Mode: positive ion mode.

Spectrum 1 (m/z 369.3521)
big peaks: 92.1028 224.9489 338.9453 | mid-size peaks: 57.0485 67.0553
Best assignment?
Best ion formula, uncertain: C27H45+. A better scan would help confirm this. Some main peaks are unassigned, so the spectrum may be mixed. The spectrum may be mixed. RT = 245 s Energy setting: 30.

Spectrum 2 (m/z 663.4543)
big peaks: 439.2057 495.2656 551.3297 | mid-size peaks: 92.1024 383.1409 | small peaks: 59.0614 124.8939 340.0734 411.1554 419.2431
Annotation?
Ion formula C42H64O4P+; adduct and structure open. A better scan would help confirm this. RT = 246 s Energy setting: 30.

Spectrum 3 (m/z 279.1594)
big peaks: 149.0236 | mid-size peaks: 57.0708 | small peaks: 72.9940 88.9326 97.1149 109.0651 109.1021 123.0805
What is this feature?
[M+H]+ of C16H22O4; probably Dibutyl phthalate, CCCCOC(=O)c1ccccc1C(=O)OCCCC or a near isomer. Class: Benzene and substituted derivatives. Confidence 0.79. RT = 246 s Energy setting: 30.
Assigned peaks: 149.0236 C8H5O3+; 123.0805 C8H11O+; 109.1021 C8H13+; 109.0651 C7H9O+; 57.0708 C4H9+
Possible structures for C16H22O4 [M+H]+ (probability): Dibutyl phthalate, CCCCOC(=O)c1ccccc1C(=O)OCCCC (79%); Diisobutyl phthalate, CC(C)COC(=O)c1ccccc1C(=O)OCC(C)C (6%); something else (15%)

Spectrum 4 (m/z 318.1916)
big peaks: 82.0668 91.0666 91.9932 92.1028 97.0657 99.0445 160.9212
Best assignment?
Best ion formula, uncertain: C15H28NO6+. Some main peaks are unassigned, so the spectrum may be mixed. RT = 246 s Energy setting: 30.

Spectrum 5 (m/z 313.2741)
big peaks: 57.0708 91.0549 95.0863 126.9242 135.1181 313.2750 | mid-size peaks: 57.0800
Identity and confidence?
Best ion formula, uncertain: C19H37O3+. Confidence 0.87. The spectrum may be mixed. RT = 246 s Energy setting: 30.
Assigned peaks: 313.2750 C19H37O3+ precursor; 135.1181 C10H15+; 95.0863 C7H11+; 91.0549 C7H7+; 57.0708 C4H9+
Possible structures for C19H36O3 [M+H]+ (probability): Methyl 12-oxooctadecanoate, CCCCCCC(=O)CCCCCCCCCCC(=O)OC (20%); Methyl 2-oxooctadecanoate, CCCCCCCCCCCCCCCCC(=O)C(=O)OC (9%); Octadecanoic acid, 8-oxo-, methyl ester, CCCCCCCCCCC(=O)CCCCCCC(=O)OC (8%); Methyl 9-oxooctadecanoate, CCCCCCCCCC(=O)CCCCCCCC(=O)OC (8%); something else (55%)

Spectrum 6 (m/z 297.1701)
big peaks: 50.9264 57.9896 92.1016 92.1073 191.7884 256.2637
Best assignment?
Best ion formula, uncertain: C16H25O5+. Another ion of the same compound would help confirm this. Some main peaks are unassigned, so the spectrum may be mixed. The spectrum may be mixed. RT = 246 s Energy setting: 30.

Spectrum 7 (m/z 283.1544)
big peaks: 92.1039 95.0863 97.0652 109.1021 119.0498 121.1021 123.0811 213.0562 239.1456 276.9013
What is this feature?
Best ion formula, uncertain: C15H23O5+. Confidence 0.58. The spectrum may be mixed. RT = 247 s Energy setting: 30.
Assigned peaks: 123.0811 C8H11O+; 121.1021 C9H13+; 119.0498 C8H7O+; 109.1021 C8H13+; 97.0652 C6H9O+; 95.0863 C7H11+
Possible structures for C15H22O5 [M+H]+ (probability): CCCCC(C)CCCC1=C(O)C(=CC(=O)O)OC1=O (12%); something else (88%)

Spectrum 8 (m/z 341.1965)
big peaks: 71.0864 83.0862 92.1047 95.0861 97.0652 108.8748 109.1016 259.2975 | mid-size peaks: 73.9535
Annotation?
Best ion formula, uncertain: C18H29O6+. This spectrum alone may not be enough to confirm it. Confidence 0.71. The spectrum may be mixed. RT = 247 s Energy setting: 30.
Assigned peaks: 109.1016 C8H13+; 97.0652 C6H9O+; 95.0861 C7H11+; 83.0862 C6H11+; 71.0864 C5H11+

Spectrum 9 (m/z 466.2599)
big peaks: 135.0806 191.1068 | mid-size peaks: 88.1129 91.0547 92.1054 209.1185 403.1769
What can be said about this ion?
Ion formula C28H36NO5+; adduct and structure open. RT = 247 s Energy setting: 30.

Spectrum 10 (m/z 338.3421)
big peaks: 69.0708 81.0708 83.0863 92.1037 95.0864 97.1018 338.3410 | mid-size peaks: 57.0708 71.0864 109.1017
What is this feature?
By mass alone: 109.1017 C8H13+, 97.1018 C7H13+, 95.0864 C7H11+, 83.0863 C6H11+, 81.0708 C6H9+, 71.0864 C5H11+, 69.0708 C5H9+, 57.0708 C4H9+. RT = 248 s Energy setting: 30.

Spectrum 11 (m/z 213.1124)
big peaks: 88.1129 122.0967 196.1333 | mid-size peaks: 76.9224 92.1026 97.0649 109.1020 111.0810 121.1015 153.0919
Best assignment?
Best ion formula, uncertain: C11H17O4+. This spectrum alone may not be enough to confirm it. Some main peaks are unassigned, so the spectrum may be mixed. The spectrum may be mixed. RT = 248 s Energy setting: 30.

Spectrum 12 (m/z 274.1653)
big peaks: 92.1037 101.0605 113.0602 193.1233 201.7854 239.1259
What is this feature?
Likely formula C13H20O5 ([M+NH4]+, ion C13H24NO5+). Confidence 0.91. The spectrum may be mixed. RT = 249 s Energy setting: 30.
Assigned peaks: 193.1233 C12H17O2+ loss of CH7NO3; 113.0602 C6H9O2+; 101.0605 C5H9O2+
Possible structures for C13H20O5 [M+NH4]+ (probability): CC1CC(C)(C2OC(=O)C(C)C(O)C2C)OC1=O (12%); something else (88%)

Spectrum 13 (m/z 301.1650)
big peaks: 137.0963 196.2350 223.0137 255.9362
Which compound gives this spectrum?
Best ion formula, uncertain: C15H25O6+. Another ion of the same compound would help confirm this. Some main peaks are unassigned, so the spectrum may be mixed. RT = 249 s Energy setting: 30.

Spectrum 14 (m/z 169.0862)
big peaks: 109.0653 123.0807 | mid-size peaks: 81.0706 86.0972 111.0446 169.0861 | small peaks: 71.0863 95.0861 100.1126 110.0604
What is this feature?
Losses from the precursor: CH2O2 to 123.0807, C2H4O2 to 109.0653. By mass alone: 111.0446 C6H7O2+, 109.0653 C7H9O+, 95.0861 C7H11+, 81.0706 C6H9+, 71.0863 C5H11+. RT = 250 s Energy setting: 30.

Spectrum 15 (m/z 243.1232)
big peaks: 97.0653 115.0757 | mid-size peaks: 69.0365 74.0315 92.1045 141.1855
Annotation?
Losses from the precursor: C6H10O4 to 97.0653. By mass alone: 97.0653 C6H9O+. RT = 250 s Energy setting: 30.

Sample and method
Organism or sample type: Homo sapiens
Acquired on: Thermo Q Exactive Orbitrap
Method: positive ion mode, C18 reversed phase
Strain: A375
Extract: methanol
Material: melanoma cells
Sample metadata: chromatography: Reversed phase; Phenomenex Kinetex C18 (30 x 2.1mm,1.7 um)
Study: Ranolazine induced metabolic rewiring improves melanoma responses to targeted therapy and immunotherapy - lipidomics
